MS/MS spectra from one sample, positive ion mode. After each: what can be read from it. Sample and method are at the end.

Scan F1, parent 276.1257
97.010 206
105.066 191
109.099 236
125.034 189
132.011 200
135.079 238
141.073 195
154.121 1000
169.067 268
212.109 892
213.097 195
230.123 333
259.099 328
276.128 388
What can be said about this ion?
Tentative composition C12H22NO4S+. Estimated probability 0.76. Elutes at 3.6 min.
Annotated peaks: 97.010: C5H5S+ (C7H17NO4 lost); 109.099: C8H13+ (C4H9NO4S lost); 132.011: C4H6NO2S+ (C8H16O2 lost); 135.079: C9H11O+ (C3H11NO3S lost); 141.073: C8H13S+ (C4H9NO4 lost); 154.121: C9H16NO+ (C3H6O3S lost); 169.067: C9H13OS+ (C3H9NO3 lost); 212.109: C11H18NOS+ (CH2O2 + H2O lost); 259.099: C12H19O4S+ (NH3 lost); 276.128: C12H22NO4S+ (precursor)

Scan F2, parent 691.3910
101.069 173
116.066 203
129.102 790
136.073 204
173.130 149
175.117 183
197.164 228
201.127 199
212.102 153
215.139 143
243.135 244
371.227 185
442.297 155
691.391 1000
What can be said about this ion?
By mass alone: 101.069 C4H9N2O+. Elutes at 3.7 min.

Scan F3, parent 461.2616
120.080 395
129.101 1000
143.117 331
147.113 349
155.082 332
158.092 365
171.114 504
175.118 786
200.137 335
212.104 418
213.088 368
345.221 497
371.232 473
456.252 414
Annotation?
Tentative composition C20H37N4O8+. This spectrum alone may not be enough to confirm it. Estimated probability 0.61. Elutes at 3.7 min.
Annotated peaks: 143.117: C7H15N2O+; 147.113: C6H15N2O2+; 155.082: C7H11N2O2+; 158.092: C6H12N3O2+; 171.114: C13H15+; 175.118: C6H15N4O2+; 200.137: C9H18N3O2+

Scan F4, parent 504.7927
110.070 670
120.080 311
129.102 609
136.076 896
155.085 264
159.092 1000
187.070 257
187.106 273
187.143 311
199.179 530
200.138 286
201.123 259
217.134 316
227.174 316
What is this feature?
Unknown. Elutes at 3.7 min.

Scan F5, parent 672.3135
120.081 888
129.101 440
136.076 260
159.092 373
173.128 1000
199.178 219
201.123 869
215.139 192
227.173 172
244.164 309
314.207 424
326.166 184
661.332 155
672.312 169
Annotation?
Not annotated. Elutes at 4.0 min.

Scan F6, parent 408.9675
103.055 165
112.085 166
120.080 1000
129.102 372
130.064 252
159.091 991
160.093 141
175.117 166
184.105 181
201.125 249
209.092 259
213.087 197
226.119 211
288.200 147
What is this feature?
No confident match or formula. Elutes at 4.0 min.

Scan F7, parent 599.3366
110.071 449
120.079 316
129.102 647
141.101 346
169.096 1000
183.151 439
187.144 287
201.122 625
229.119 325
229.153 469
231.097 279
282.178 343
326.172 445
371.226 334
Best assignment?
Ion C27H47N6O9+, likely [M+H]+ of C27H46N6O9; structure open. This scan alone may not settle the call. Estimated probability 0.86. Elutes at 4.0 min.
Annotated peaks: 110.071: C5H8N3+; 141.101: C7H13N2O+; 169.096: C8H13N2O2+; 187.144: C9H19N2O2+; 201.122: C9H17N2O3+; 229.153: C11H21N2O3+

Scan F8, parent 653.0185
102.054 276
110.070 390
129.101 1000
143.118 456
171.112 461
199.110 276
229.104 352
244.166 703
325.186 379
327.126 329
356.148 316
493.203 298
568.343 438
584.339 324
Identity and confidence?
By mass alone: 102.054 C4H8NO2+. Elutes at 4.1 min.

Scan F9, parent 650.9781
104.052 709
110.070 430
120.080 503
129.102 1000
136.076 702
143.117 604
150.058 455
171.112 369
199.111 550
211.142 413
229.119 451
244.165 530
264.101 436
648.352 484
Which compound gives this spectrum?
Not annotated. Elutes at 4.1 min.

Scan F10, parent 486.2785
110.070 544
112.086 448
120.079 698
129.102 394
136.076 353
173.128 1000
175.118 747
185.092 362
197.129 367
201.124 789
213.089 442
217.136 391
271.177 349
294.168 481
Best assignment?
No annotation. Elutes at 4.2 min.

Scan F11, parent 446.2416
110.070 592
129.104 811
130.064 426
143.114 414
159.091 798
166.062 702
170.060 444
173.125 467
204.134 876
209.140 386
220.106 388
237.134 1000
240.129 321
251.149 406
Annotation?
Unknown. Elutes at 4.4 min.

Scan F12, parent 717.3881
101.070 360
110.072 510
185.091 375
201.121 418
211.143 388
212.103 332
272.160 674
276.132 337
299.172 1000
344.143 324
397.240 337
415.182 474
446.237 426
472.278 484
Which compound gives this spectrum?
By mass alone: 101.070 C4H9N2O+. Elutes at 4.5 min.

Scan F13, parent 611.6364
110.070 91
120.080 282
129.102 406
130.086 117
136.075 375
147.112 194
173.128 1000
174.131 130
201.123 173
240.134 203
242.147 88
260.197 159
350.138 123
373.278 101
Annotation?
Unknown. Elutes at 4.5 min.

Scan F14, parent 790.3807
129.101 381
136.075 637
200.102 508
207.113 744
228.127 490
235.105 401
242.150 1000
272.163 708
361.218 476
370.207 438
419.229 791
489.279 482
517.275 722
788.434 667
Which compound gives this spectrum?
Unassigned. Elutes at 4.6 min.

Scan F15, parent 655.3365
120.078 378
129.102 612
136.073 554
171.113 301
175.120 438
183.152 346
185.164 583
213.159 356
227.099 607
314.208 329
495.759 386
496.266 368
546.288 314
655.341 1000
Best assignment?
Ion C31H48N6NaO8+, likely [M+Na]+ of C31H48N6O8; structure open. Class: Polypeptides. Another ion of the same compound would help confirm this. Estimated probability 0.83. Elutes at 4.6 min.
Annotated peaks: 185.164: C10H21N2O+; 655.341: C31H48N6NaO8+ (precursor)

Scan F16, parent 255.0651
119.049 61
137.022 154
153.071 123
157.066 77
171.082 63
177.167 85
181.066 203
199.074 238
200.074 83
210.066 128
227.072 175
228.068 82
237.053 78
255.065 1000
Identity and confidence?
Composition C15H11O4+; not identified further. Elutes at 4.9 min.

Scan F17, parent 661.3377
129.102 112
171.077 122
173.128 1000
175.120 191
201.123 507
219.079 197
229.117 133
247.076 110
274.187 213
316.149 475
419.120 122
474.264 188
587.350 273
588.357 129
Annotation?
Tentative composition C28H49N6O12+. Estimated probability 0.68. Elutes at 4.9 min.
Annotated peaks: 171.077: C7H11N2O3+; 173.128: C8H17N2O2+; 201.123: C9H17N2O3+; 219.079: C16H11O+; 274.187: C11H24N5O3+; 316.149: C13H22N3O6+; 419.120: C17H23O12+

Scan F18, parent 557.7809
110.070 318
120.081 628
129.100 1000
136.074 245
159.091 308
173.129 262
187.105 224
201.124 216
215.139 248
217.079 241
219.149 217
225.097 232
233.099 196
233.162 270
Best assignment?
Unassigned. Elutes at 5.0 min.

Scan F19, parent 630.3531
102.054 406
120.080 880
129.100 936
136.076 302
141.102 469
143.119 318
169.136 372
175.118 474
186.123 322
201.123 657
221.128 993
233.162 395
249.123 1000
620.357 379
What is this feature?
By mass alone: 143.119 C7H15N2O+, 102.054 C4H8NO2+. Elutes at 5.0 min.

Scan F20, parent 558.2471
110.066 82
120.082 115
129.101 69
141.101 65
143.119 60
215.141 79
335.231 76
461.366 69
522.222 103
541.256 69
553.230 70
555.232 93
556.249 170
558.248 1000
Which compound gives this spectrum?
Mass differences fit 2 H2O to 522.222. By mass alone: 143.119 C7H15N2O+. Elutes at 5.3 min.

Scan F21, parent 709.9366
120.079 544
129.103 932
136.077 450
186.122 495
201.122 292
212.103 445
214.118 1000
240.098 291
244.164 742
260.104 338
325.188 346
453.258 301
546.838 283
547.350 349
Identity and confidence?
Not annotated. Elutes at 5.4 min.

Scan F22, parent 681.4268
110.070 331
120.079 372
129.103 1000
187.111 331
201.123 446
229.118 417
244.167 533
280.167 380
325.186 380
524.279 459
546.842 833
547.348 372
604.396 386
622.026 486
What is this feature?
No confident match or formula. Elutes at 5.4 min.

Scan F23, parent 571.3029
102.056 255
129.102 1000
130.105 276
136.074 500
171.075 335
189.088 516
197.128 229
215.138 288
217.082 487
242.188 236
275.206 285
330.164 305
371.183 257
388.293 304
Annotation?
By mass alone: 102.056 C4H8NO2+. Elutes at 5.4 min.

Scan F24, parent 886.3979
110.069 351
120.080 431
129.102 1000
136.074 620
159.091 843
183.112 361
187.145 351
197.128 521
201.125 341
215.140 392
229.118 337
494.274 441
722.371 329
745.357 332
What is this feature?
No annotation. Elutes at 5.5 min.

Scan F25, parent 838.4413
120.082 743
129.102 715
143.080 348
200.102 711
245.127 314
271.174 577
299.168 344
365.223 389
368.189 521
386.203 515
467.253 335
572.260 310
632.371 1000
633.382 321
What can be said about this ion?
No confident match or formula. Elutes at 5.7 min.

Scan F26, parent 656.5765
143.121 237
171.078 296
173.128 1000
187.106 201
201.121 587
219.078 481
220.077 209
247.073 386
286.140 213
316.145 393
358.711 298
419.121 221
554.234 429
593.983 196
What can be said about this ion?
Unknown. Elutes at 5.8 min.

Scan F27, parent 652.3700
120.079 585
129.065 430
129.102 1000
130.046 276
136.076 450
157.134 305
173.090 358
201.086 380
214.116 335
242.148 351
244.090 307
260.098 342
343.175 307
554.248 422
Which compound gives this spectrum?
No confident match or formula. Elutes at 6.0 min.

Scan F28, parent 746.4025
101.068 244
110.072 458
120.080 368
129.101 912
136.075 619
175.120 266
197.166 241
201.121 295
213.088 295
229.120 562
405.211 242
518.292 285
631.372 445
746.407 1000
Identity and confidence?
No annotation. Elutes at 6.3 min.

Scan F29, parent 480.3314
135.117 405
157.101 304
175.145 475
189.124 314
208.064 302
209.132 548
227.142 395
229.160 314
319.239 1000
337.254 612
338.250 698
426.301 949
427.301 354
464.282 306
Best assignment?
Tentatively Ala-CA, CC(NC(=O)CCC(C)C1CCC2C3C(O)CC4CC(O)CCC4(C)C3CC(O)C12C)C(=O)O or a related isomer (C27H45NO6, [M+H]+). Class: Steroids and steroid derivatives. Estimated probability 0.59. Elutes at 6.4 min.
Annotated peaks: 135.117: C10H15+; 157.101: C12H13+; 209.132: C16H17+; 227.142: C16H19O+; 229.160: C16H21O+; 319.239: C24H31+ (C3H15NO6 lost); 338.250: C16H36NO6+ (C11H10 lost); 426.301: C27H40NO3+ (3 H2O lost); 427.301: C24H43O6+ (C3H3N lost)
Chance of each structure for C27H45NO6 [M+H]+: CC(CCC(=O)NCCC(=O)O)C1CCC2C3C(O)CC4CC(O)CCC4(C)C3CC(O)C12C: 0.08; Cholylsarcosine, CC(CCC(=O)N(C)CC(=O)O)C1CCC2C3C(O)CC4CC(O)CCC4(C)C3CC(O)C12C: 0.07; Ala-CA, CC(NC(=O)CCC(C)C1CCC2C3C(O)CC4CC(O)CCC4(C)C3CC(O)C12C)C(=O)O: 0.06; CC(CCNC(=O)CCC(=O)O)C1CCC2C3C(O)CC4CC(O)CCC4(C)C3CC(O)C12C: 0.04; something else: 0.75

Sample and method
Organism: Mus musculus
Mass spectrometer: maXis
Preparation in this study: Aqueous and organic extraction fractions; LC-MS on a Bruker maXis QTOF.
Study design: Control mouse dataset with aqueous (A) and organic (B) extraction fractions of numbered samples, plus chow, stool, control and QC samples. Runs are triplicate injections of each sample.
Sample: extract: aqueous
Study: Mouse dataset
MassIVE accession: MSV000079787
